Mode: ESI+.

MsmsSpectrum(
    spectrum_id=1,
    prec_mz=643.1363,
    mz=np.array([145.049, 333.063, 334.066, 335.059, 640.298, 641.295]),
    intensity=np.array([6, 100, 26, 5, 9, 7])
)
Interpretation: Tentative composition C24H28N8NaO8S2+. RT 261 s.

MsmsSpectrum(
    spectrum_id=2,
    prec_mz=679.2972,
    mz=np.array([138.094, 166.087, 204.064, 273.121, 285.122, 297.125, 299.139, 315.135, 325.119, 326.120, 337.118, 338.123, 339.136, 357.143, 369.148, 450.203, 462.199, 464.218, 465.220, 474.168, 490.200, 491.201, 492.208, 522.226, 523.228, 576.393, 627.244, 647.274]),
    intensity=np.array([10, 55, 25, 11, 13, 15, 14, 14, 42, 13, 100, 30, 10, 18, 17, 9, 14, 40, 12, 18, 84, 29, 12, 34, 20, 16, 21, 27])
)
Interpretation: [M+H]+ of C35H42N4O10; best candidate, uncertain: Hv-NCC-1, COC(=O)C1C(=O)c2c([nH]c(Cc3[nH]c(C=O)c(C)c3CCO)c2C)C1c1[nH]c(CC2NC(=O)C(C(O)CO)=C2C)c(C)c1CCC(=O)O. Likely class: Tetrapyrroles and derivatives. RT 262 s.
Candidates for C35H42N4O10 [M+H]+, with the chance of each: Hv-NCC-1, COC(=O)C1C(=O)c2c([nH]c(Cc3[nH]c(C=O)c(C)c3CCO)c2C)C1c1[nH]c(CC2NC(=O)C(C(O)CO)=C2C)c(C)c1CCC(=O)O (0.68); not listed (0.32)
Peak formulas, by exact mass: 166.087 C9H12NO2+; 273.121 C10H17N4O5+; 285.122 C13H19NO6+•; 297.125 C17H17N2O3+; 299.139 C17H19N2O3+; 315.135 C17H19N2O4+; 325.119 C18H17N2O4+; 337.118 C19H17N2O4+; 339.136 C19H19N2O4+; 357.143 C16H23NO8+•; 450.203 C25H28N3O5+; 462.199 C23H30N2O8+•; 464.218 C26H30N3O5+; 474.168 C26H24N3O6+; 522.226 C28H32N3O7+; 647.274 C34H39N4O9+

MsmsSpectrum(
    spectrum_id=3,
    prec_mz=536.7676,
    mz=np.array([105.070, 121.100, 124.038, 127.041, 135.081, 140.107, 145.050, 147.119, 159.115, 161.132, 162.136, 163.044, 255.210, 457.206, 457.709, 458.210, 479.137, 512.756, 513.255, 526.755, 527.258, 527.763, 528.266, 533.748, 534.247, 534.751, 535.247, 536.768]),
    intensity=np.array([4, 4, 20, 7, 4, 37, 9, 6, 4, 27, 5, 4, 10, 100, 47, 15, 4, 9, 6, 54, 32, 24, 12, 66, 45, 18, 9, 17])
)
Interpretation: Low-mass fragments fit 161.132 C12H17+, 145.050 C6H9O4+, 140.107 C8H14NO+. No formula scored well. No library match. RT 266 s.

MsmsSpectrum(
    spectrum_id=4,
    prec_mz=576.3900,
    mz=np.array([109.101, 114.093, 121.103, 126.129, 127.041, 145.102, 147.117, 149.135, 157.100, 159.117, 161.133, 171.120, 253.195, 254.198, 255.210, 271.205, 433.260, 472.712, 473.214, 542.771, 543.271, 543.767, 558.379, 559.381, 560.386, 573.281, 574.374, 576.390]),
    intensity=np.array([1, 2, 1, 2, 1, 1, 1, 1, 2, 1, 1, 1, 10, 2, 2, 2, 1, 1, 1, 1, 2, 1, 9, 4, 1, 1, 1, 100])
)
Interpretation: Tentative composition C33H54NO7+. This scan alone may not settle the call. RT 268 s.
Candidates, with the chance of each: 3beta-{O-glucopyranosyloxy}-22alphaN-spirosol-5-ene, CC1CCC2(NC1)OC1CC3C4CC=C5CC(OC6OC(CO)C(O)C(O)C6O)CCC5(C)C4CCC3(C)C1C2C as [M+H]+ (0.19); CC1CCC2(OC1)OC1CC3C4CC=C5CC(OC6OC(CO)C(O)C(O)C6N)CCC5(C)C4CCC3(C)C1C2C as [M+H]+ (0.06); CC1CCC2(OC1)OC1CC3C4CC=C5CC(OC6OC7COC(C7O)C6O)CCC5(C)C4CCC3(C)C1C2C as [M+NH4]+ (0.04); not listed (0.71)
Peak formulas, by exact mass: 109.101 C8H13+; 114.093 C6H12NO+; 126.129 C8H16N+; 145.102 C11H13+; 147.117 C11H15+; 159.117 C12H15+; 161.133 C12H17+; 253.195 C19H25+; 433.260 C25H37O6+; 558.379 C33H52NO6+; 576.390 C33H54NO7+ (precursor)

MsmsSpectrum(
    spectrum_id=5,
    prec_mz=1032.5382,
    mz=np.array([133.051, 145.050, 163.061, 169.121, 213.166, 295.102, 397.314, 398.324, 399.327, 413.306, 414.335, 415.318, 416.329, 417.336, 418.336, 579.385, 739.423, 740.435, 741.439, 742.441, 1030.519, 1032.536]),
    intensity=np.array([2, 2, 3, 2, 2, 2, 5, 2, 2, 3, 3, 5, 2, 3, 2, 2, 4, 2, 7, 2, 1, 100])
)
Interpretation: Tentative composition C50H82NO21+. This scan alone may not settle the call. RT 269 s.

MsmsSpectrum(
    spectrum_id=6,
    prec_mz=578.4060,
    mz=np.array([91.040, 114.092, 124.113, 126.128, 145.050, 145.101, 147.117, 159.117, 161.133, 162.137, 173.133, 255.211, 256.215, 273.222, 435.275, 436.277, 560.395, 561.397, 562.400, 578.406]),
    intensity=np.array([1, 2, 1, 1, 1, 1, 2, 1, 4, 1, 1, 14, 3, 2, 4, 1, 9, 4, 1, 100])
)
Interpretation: [M+H]+ of C33H55NO7; probably CC1CCC2(NC1)OC1CC3C4CCC5CC(OC6OC(CO)C(O)C(O)C6O)CCC5(C)C4CCC3(C)C1C2C or a near isomer. Likely class: Steroids and steroid derivatives. RT 272 s.
Candidates for C33H55NO7 [M+H]+, with the chance of each: CC1CCC2(NC1)OC1CC3C4CCC5CC(OC6OC(CO)C(O)C(O)C6O)CCC5(C)C4CCC3(C)C1C2C (0.71); not listed (0.29)
Peak formulas, by exact mass: 114.092 C6H12NO+; 124.113 C8H14N+; 126.128 C8H16N+; 145.050 C6H9O4+; 145.101 C11H13+; 147.117 C11H15+; 159.117 C12H15+; 161.133 C12H17+; 173.133 C13H17+; 255.211 C19H27+; 273.222 C19H29O+; 435.275 C25H39O6+; 560.395 C33H54NO6+; 578.406 C33H56NO7+ (precursor)

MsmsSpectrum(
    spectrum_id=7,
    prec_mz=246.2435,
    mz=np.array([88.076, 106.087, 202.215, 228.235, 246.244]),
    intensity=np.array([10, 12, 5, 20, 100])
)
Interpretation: The ion is C14H32NO2+. This scan alone may not settle the call. RT 302 s.

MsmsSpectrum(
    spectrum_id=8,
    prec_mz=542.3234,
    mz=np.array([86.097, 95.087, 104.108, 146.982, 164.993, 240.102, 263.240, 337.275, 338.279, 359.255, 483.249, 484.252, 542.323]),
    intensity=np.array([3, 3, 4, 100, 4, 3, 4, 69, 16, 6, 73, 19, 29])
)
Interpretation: Likely formula C26H50NO7P ([M+Na]+, ion C26H50NNaO7P+). Likely class: Glycerophospholipids. RT 402 s.
Peak formulas, by exact mass: 104.108 C5H14NO+; 146.982 C2H5NaO4P+; 164.993 C2H7NaO5P+; 337.275 C21H37O3+; 483.249 C23H41NaO7P+; 542.323 C26H50NNaO7P+ (precursor)

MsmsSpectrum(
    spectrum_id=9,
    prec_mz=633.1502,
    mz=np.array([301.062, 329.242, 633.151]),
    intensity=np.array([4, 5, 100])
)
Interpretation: Likely siloxane background ion. This scan alone may not settle the call. RT 569 s.

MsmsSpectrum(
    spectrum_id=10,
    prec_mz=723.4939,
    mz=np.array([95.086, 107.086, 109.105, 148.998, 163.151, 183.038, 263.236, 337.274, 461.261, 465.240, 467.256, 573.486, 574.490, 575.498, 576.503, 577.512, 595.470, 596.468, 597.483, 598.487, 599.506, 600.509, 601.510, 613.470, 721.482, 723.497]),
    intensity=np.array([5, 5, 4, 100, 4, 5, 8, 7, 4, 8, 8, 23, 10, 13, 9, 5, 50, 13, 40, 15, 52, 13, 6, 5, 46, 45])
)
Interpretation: Tentative composition C39H73NaO8P+. Another ion of the same compound would help confirm this. RT 575 s.
Peak formulas, by exact mass: 95.086 C7H11+; 107.086 C8H11+; 148.998 C2H7NaO4P+; 263.236 C16H32NaO+; 465.240 C23H39NaO6P+; 467.256 C23H41NaO6P+; 573.486 C35H66NaO4+; 723.497 C39H73NaO8P+ (precursor)

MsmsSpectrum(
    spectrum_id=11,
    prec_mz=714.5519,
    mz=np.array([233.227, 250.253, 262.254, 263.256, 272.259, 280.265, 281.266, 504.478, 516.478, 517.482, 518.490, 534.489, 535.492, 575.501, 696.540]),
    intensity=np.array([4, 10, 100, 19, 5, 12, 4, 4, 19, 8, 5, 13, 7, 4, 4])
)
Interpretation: Tentatively the lipid HexCer 34:2;O3 (C40H75NO9, [M+H]+). RT 594 s.
Peak formulas, by exact mass: 233.227 C17H29+; 250.253 C17H32N+; 262.254 C18H32N+; 272.259 C16H34NO2+; 280.265 C18H34NO+; 504.478 C33H62NO2+; 516.478 C34H62NO2+; 534.489 C34H64NO3+

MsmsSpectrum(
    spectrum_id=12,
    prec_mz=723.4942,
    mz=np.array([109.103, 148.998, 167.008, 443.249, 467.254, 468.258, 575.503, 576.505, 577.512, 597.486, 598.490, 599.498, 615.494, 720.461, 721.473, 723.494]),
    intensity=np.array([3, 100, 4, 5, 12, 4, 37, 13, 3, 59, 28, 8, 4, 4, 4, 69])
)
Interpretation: Tentatively CCCCCC=CCC=CCCCCCCCC(=O)OCC(COP(=O)(O)OCC)OC(=O)CCCCCCCCCCCCCCC or a related isomer (C39H73O8P, [M+Na]+). Likely class: Glycerophospholipids. RT 630 s.
Candidates for C39H73O8P [M+Na]+, with the chance of each: 1-palmitoyl-2-linoleoyl-glycero-3-phosphoethanol, CCCCCC=CCC=CCCCCCCCC(=O)OC(COC(=O)CCCCCCCCCCCCCCC)COP(=O)(O)OCC (0.30); CCCCCC=CCC=CCCCCCCCC(=O)OCC(COP(=O)(O)OCC)OC(=O)CCCCCCCCCCCCCCC (0.20); CCCCCC=CCC=CCCCCCCCC(=O)OC(COC(=O)C(C)CCCCCCCCCCCCC)COP(=O)(O)OCC (0.04); not listed (0.46)
Peak formulas, by exact mass: 148.998 C2H7NaO4P+; 467.254 C23H41NaO6P+; 575.503 C35H68NaO4+; 723.494 C39H73NaO8P+ (precursor)

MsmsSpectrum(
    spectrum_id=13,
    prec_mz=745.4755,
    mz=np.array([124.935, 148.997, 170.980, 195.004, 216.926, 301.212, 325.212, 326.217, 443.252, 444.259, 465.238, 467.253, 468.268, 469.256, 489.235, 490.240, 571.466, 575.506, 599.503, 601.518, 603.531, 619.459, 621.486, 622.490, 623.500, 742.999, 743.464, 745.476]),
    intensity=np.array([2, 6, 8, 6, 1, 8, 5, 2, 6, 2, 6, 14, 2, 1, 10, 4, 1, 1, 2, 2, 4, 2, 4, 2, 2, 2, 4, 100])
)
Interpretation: Tentative composition C41H71NaO8P+. This scan alone may not settle the call. RT 633 s.

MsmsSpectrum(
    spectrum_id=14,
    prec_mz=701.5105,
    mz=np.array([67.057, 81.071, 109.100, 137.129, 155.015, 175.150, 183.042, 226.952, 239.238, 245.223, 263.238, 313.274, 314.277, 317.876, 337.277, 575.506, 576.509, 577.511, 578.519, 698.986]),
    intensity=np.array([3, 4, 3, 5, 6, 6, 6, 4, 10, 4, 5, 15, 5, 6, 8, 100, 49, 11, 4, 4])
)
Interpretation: Tentatively CCCCCC=CCC=CCCCCCCCC(=O)OCC(COP(=O)(O)OCC)OC(=O)CCCCCCCCCCCCCCC or a related isomer (C39H73O8P, [M+H]+). Likely class: Glycerophospholipids. Another ion of the same compound would help confirm this. RT 663 s.
Peak formulas, by exact mass: 183.042 C5H12O5P+; 239.238 C16H31O+; 263.238 C18H31O+; 313.274 C19H37O3+; 575.506 C37H67O4+

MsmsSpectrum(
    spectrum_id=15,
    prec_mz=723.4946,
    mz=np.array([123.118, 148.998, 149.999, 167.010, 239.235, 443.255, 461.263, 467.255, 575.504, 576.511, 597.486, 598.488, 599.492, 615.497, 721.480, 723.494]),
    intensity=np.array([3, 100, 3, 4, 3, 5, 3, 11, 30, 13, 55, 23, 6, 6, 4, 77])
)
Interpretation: Tentatively CCCCCC=CCC=CCCCCCCCC(=O)OCC(COP(=O)(O)OCC)OC(=O)CCCCCCCCCCCCCCC or a related isomer (C39H73O8P, [M+Na]+). Likely class: Glycerophospholipids. RT 694 s.
Candidates for C39H73O8P [M+Na]+, with the chance of each: 1-palmitoyl-2-linoleoyl-glycero-3-phosphoethanol, CCCCCC=CCC=CCCCCCCCC(=O)OC(COC(=O)CCCCCCCCCCCCCCC)COP(=O)(O)OCC (0.30); CCCCCC=CCC=CCCCCCCCC(=O)OCC(COP(=O)(O)OCC)OC(=O)CCCCCCCCCCCCCCC (0.20); CCCCCC=CCC=CCCCCCCCC(=O)OC(COC(=O)C(C)CCCCCCCCCCCCC)COP(=O)(O)OCC (0.04); not listed (0.46)
Peak formulas, by exact mass: 148.998 C2H7NaO4P+; 467.255 C23H41NaO6P+; 615.497 C37H68NaO5+; 723.494 C39H73NaO8P+ (precursor)

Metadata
Source given for the study: food metagenome
Instrument: maXis
Sample metadata: time: Day 3; material: tomato; extract: ethanol; method: C18 reversed-phase UHPLC, maXis Impact, positive mode
Dataset: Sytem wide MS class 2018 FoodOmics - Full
